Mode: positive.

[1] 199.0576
above 30% of base peak: 95.0492 [C6H7O+ loss of CH5NaO4] / 153.0910 / 99.0804 / 109.0648. 10-30%: 135.0804 / 93.0699 / 127.0753 / 139.0753 / 111.0804 / 181.0858. below 10%: 163.0754 / 123.0440 [C7H7O2+ loss of H5NaO3] / 153.0529 [C6H10NaO3+ loss of CH2O2] / 107.0855 / 141.0546 [C7H9O3+ loss of H3NaO2] / 137.0598 / 121.0648 / 199.0570 [precursor] / 181.0474 [C7H10NaO4+ loss of H2O] / 97.0648 [C6H9O+ loss of CH3NaO4] / 139.0388 [C7H7O3+ loss of H5NaO2] / 99.0440 / 111.0442 / 171.1016 / 113.0596 / 95.0854 / 113.0709 / 137.0960.
Ion formula probably C7H12NaO5+. The call may need more than this one scan. Elutes at 2.5 min.

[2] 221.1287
above 30% of base peak: 221.1287 [precursor] / 203.1180 [C12H15N2O+ loss of H2O]. 10-30%: 175.1231 [C11H15N2+ loss of CH2O2]. below 10%: 146.0838 [C9H10N2+•] / 143.0340 / 171.0480 / 193.1338 [C11H17N2O+ loss of CO] / 115.0390 / 168.0737 / 186.0843 / 203.0810 / 126.0630 / 139.0025 / 157.0497 / 143.0519 / 161.0959 [C11H13O+ loss of CH4N2O] / 188.0942 / 193.0612 / 109.0648 / 163.0752 / 125.0597 / 175.0495 / 157.0133 / 119.0856 / 179.1058 / 161.0615 / 160.1002 / 147.0810.
C12H17N2O2+; most likely C12H16N2O2 as [M+H]+. No structure assigned. Elutes at 2.5 min.

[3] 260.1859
above 30% of base peak: 86.0965 [C5H12N+ loss of C8H14O4] / 260.1862 [precursor]. below 10%: 155.0704 / 109.0649 [C7H9O+ loss of C6H17NO3] / 99.0441 / 228.1600 / 169.0860 / 95.0492 / 225.1122 / 207.1018.
Ion formula probably C13H26NO4+. Elutes at 2.7 min.

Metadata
Source given for the study: environmental samples
Mass spectrometer: Q Exactive
Preparation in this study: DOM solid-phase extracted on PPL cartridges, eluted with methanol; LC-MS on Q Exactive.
Setting: water depth 2 m
Material: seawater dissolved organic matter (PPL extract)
Extract: PPL solid-phase extraction, methanol
Study: DOM - Patagonia Fjord
Tags: DOM, non-targted metabolomics, Sea water, Patagonia
Accession: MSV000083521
